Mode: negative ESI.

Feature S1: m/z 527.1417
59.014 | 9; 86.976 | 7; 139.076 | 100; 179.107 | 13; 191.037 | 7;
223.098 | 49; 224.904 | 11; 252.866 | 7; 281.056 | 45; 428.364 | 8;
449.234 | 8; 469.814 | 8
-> Small ions: 139.076 C8H11O2-, 59.014 C2H3O2-.

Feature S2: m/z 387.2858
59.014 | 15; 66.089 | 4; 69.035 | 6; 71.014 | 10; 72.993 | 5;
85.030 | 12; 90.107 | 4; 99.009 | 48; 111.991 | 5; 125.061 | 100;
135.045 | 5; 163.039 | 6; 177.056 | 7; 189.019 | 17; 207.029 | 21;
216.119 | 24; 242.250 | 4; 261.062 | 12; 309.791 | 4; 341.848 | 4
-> Small ions: 125.061 C7H9O2-, 99.009 C4H3O3-, 85.030 C4H5O2-, 71.014 C3H3O2-, 69.035 C4H5O-, 59.014 C2H3O2-.

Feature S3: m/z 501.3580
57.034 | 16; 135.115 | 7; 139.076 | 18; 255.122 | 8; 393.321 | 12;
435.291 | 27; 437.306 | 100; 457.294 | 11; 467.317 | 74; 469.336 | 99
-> Ion C31H49O5-, likely [M-H]- of C31H50O5; structure open.

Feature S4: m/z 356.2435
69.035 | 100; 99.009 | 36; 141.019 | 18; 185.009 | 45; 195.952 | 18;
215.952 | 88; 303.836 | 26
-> Best ion formula, uncertain: C19H34NO5-. Some main peaks are unassigned, so the spectrum may be mixed.

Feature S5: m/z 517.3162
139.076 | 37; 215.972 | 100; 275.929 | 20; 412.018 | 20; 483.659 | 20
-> Best ion formula, uncertain: C30H45O7-. This ion alone may not settle the call. Some main peaks are unassigned, so the spectrum may be mixed.

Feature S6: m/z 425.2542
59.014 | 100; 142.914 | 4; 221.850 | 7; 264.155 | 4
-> Best ion formula, uncertain: C23H37O7-.
Peaks:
  59.014: C2H3O2-

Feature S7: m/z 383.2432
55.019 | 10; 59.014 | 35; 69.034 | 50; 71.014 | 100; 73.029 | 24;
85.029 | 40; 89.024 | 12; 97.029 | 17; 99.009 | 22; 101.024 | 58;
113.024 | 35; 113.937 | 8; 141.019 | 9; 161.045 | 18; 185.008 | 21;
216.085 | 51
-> Ion C21H35O6-, likely [M-H]- of C21H36O6; structure open.
Peaks:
  185.008: C7H5O6-
  161.045: C6H9O5-
  141.019: C6H5O4-
  113.024: C5H5O3-
  101.024: C4H5O3-
  99.009: C4H3O3-
  97.029: C5H5O2-
  89.024: C3H5O3-
  85.029: C4H5O2-
  73.029: C3H5O2-
  71.014: C3H3O2-
  69.034: C4H5O-
  59.014: C2H3O2-
  55.019: C3H3O-
Structure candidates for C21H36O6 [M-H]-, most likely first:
  Hypoxyside A, CC(COC1OC(CO)C(O)C(O)C1O)=C1CC(C)(C)CC2C(C)CCC12 0.15
  1R,4S,5S,7R,10R)-10-Hydroxyguaianol 10-O-Bmannopyranoside, C=C(C)C1CCC(C)(OC2OC(CO)C(O)C(O)C2O)C2CCC(C)C2C1 0.11
  C=C1CCCC2(C)CCC(C(C)(C)OC3OC(CO)C(O)C(O)C3O)CC12 (in silico) 0.05
  C=C1C(O)CCC(C)C12CCC(C(C)(C)OC1OC(C)C(O)C(O)C1O)C2 0.05
  other 0.64

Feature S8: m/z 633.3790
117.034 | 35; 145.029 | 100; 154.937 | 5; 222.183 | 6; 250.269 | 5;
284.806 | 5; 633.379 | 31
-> Best ion formula, uncertain: C39H53O7-.
Peaks:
  633.379: C39H53O7- precursor
  145.029: C9H5O2-
  117.034: C8H5O-
Structure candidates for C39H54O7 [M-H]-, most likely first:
  3-O-Coumaroylarjunolic acid, CC1(C)CCC2(C(=O)O)CCC3(C)C(=CCC4C5(C)CC(O)C(OC(=O)C=Cc6ccc(O)cc6)C(C)(CO)C5CCC43C)C2C1 0.14
  other 0.86

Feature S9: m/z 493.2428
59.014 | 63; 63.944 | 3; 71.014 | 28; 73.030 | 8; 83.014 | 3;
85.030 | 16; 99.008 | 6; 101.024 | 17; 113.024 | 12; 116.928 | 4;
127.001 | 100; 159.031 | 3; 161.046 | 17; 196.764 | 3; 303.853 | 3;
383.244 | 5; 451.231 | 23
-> Neutral losses: C2H2O to 451.231. Small ions: 161.046 C6H9O5-, 113.024 C5H5O3-, 101.024 C4H5O3-, 99.008 C4H3O3-, 85.030 C4H5O2-, 73.030 C3H5O2-, 71.014 C3H3O2-, 59.014 C2H3O2-. Possible markers: 161.046 (hexose fragment).

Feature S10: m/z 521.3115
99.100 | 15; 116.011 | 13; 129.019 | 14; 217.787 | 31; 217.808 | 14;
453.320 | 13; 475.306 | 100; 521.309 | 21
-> Best ion formula, uncertain: C29H45O8-.
Peaks:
  521.309: C29H45O8- precursor
  475.306: C28H43O6- loss of CH2O2
  129.019: C5H5O4-

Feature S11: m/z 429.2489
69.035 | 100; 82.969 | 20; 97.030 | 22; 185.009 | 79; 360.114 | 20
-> Ion C22H37O8-, likely [M+HCOO]- of C21H36O6; structure open. This ion alone may not settle the call.
Peaks:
  185.009: C7H5O6-
  97.030: C5H5O2-
  69.035: C4H5O-

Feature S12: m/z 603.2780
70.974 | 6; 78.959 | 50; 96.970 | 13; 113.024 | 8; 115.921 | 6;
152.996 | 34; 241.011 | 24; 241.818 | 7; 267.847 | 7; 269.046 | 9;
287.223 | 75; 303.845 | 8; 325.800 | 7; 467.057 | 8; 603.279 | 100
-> Probably LPI 15:0, C24H47O12P, as [M+HCOO]-.
Peaks:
  603.279: C25H48O14P- precursor
  287.223: C16H31O4-
  241.011: C6H10O8P-
  152.996: C3H6O5P-
  113.024: C5H5O3-
  96.970: H2O4P-
  78.959: O3P-

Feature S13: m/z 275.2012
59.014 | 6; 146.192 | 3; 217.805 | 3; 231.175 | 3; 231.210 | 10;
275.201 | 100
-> Tentatively the lipid FA 18:4 (C18H28O2, [M-H]-).
Peaks:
  275.201: C18H27O2- precursor
  231.210: C17H27- loss of CO2
  231.175: C16H23O- loss of C2H4O
  59.014: C2H3O2-

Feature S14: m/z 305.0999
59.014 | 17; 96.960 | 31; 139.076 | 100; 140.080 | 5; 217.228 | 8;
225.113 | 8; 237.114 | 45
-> Ion C14H18NaO6-, likely [M-H+HCOONa]- of C13H18O4; structure open. This ion alone may not settle the call.
Peaks:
  225.113: C12H17O4- loss of C2HNaO2
  139.076: C8H11O2-
  59.014: C2H3O2-

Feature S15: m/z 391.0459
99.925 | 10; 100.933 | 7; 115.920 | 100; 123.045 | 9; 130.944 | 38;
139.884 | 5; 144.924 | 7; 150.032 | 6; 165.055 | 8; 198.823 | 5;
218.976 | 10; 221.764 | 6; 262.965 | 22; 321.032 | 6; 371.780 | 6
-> Likely inorganic or metal-containing ion.

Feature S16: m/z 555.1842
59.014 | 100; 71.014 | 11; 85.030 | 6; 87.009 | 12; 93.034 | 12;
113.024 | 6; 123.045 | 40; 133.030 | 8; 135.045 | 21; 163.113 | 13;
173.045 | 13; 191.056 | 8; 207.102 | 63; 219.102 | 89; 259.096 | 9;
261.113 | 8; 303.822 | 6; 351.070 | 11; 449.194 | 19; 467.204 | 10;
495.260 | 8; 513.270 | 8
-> Ion C27H32NaO11-, likely [M+Na-2H]- of C27H34O11; structure open. This ion alone may not settle the call.
Peaks:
  467.204: C25H32NaO7- loss of C2O4
  449.194: C25H30NaO6-
  351.070: C14H16NaO9-
  261.113: C15H17O4-
  259.096: C15H15O4-
  219.102: C13H15O3-
  207.102: C12H15O3-
  191.056: C7H11O6-
  173.045: C7H9O5-
  163.113: C11H15O-
  135.045: C8H7O2-
  133.030: C8H5O2-
  123.045: C7H7O2-
  113.024: C5H5O3-
  93.034: C6H5O-
  87.009: C3H3O3-
  85.030: C4H5O2-
  71.014: C3H3O2-
  59.014: C2H3O2-

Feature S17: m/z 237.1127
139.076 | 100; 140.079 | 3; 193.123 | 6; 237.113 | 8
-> Ion C13H17O4-, likely [M-H]- of C13H18O4; structure open.
Peaks:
  237.113: C13H17O4- precursor
  193.123: C12H17O2- loss of CO2
  139.076: C8H11O2- loss of C5H6O2

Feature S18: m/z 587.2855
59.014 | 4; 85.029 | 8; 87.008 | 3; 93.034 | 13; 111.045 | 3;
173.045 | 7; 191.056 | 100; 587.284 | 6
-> Candidate ion formulas, none certain: C32H43O10- (score 0.89, explains 81%). Top candidate: [M-H]- of C32H44O10. Under C32H43O10-: assigned ions: 191.056 C7H11O6-, 173.045 C7H9O5-, 93.034 C6H5O-, 85.029 C4H5O2-, 59.014 C2H3O2-.

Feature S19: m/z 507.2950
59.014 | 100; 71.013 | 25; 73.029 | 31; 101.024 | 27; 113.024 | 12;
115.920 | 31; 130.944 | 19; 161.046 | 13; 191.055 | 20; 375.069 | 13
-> Ion C28H43O8-, likely [M-H]- of C28H44O8; structure open.
Peaks:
  191.055: C7H11O6-
  161.046: C6H9O5-
  113.024: C5H5O3-
  101.024: C4H5O3-
  73.029: C3H5O2-
  71.013: C3H3O2-
  59.014: C2H3O2-

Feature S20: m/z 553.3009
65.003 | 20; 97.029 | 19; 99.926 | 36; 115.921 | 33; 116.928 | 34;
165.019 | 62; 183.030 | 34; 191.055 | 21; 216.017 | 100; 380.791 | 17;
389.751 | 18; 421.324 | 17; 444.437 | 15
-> Best ion formula, uncertain: C29H45O10-. This ion alone may not settle the call. Some main peaks are unassigned, so the spectrum may be mixed.

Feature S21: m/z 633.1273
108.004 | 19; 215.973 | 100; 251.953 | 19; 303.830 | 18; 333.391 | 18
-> Likely inorganic or metal-containing ion.

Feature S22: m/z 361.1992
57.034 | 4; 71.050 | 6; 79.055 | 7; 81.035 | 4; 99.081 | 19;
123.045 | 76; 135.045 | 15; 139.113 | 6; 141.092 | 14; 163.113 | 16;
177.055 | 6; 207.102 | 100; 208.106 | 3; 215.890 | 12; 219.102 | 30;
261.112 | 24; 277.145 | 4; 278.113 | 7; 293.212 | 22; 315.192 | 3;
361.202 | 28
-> Tentatively the lipid FA 18:3;O (C18H30O3, [M-H+HCOONa]-). This ion alone may not settle the call.
Peaks:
  361.202: C19H30NaO5- precursor
  293.212: C18H29O3- loss of CHNaO2
  219.102: C13H15O3-
  207.102: C12H15O3-
  177.055: C10H9O3-
  163.113: C11H15O-
  141.092: C8H13O2-
  139.113: C9H15O-
  135.045: C8H7O2-
  123.045: C7H7O2-
  99.081: C6H11O-
  79.055: C6H7-
  71.050: C4H7O-
